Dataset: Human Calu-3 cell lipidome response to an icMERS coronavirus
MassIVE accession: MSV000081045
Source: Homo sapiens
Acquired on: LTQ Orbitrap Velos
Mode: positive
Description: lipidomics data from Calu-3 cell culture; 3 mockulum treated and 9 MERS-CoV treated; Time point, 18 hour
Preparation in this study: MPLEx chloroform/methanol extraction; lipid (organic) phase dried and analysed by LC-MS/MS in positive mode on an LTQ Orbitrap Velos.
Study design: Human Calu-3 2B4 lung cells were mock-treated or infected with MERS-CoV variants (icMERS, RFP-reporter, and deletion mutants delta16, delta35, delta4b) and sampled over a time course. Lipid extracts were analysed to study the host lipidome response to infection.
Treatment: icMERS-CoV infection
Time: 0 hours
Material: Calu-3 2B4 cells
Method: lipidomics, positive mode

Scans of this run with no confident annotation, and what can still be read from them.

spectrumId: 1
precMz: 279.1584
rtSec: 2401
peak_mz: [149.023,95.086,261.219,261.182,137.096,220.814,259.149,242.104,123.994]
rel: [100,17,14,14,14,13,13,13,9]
ann: ["C8H5O3+","C7H11+",null,null,"C9H13O+",null,null,null,null]
ID: C16H23O4+; most likely C16H22O4 as [M+H]+. No structure assigned. This scan alone may not settle the call.
Possible structures for C16H22O4 [M+H]+ (probability): Dibutyl phthalate, CCCCOC(=O)c1ccccc1C(=O)OCCCC: 0.30; Diisobutyl phthalate, CC(C)COC(=O)c1ccccc1C(=O)OCC(C)C: 0.05; other: 0.65

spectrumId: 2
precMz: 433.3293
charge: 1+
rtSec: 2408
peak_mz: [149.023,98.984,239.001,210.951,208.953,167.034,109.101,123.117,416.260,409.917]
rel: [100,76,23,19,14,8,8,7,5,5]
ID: Tentative composition C27H45O4+.

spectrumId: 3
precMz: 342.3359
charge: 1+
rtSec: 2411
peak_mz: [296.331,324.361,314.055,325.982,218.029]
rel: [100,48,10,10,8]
ann: ["C20H42N+ loss of CH2O2",null,null,null,null]
ID: Tentatively 2-(octadecylamino)propanoic acid, CCCCCCCCCCCCCCCCCCNC(C)C(=O)O or a related isomer (C21H43NO2, [M+H]+). Class: Carboxylic acids and derivatives.
Possible structures for C21H43NO2 [M+H]+ (probability): 2-(octadecylamino)propanoic acid, CCCCCCCCCCCCCCCCCCNC(C)C(=O)O: 0.12; 2-(hexadecylamino)pentanoic acid, CCCCCCCCCCCCCCCCNC(CCC)C(=O)O: 0.07; 2-(hexadecylamino)-3-methylbutanoic acid, CCCCCCCCCCCCCCCCNC(C(=O)O)C(C)C: 0.05; other: 0.76

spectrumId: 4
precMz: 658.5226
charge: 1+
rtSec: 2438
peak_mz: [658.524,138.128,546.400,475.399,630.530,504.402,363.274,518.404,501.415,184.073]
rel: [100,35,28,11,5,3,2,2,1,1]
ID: Precursor loses CO to 630.530. Formula candidates: C37H72NO8+ 0.81. Top candidate: [M+H]+ of C37H71NO8. Under C37H72NO8+: peaks explained: 630.530 C36H72NO7+, 546.400 C29H56NO8+, 518.404 C28H56NO7+, 475.399 C27H55O6+, 363.274 C19H39O6+, 138.128 C9H16N+.

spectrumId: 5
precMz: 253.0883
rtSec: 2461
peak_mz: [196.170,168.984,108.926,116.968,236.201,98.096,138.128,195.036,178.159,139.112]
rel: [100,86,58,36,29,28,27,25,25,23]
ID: Low-mass fragments fit 139.112 C9H15O+.

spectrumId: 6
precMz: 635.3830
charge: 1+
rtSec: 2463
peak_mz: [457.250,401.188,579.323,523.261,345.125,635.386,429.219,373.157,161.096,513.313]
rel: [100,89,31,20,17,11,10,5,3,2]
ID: Precursor loses C4H8 to 579.323. Formula candidates: C39H56O5P+ 0.38.

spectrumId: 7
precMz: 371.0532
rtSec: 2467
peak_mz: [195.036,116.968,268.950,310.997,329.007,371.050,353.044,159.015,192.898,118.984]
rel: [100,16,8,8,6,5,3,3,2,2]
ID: Likely metal adduct ion.

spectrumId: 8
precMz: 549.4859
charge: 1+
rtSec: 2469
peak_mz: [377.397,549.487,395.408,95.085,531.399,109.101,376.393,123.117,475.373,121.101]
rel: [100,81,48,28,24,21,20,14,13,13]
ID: Low-mass fragments fit 123.117 C9H15+, 121.101 C9H13+, 109.101 C8H13+, 95.085 C7H11+.
